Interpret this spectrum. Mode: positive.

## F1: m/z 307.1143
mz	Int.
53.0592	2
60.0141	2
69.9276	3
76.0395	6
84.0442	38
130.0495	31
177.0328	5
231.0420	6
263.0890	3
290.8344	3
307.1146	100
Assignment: Best ion formula, uncertain: C14H20NaO6+. Another ion of the same compound would help confirm this. It comes off at 1.2 min.

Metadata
Sample origin: Mus musculus
MS platform: Q Exactive
Preparation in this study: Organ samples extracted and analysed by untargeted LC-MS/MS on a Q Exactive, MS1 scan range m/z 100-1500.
Sample: sex: female; material: liver
Data set: ABX 3D Mouse Plates 22-28
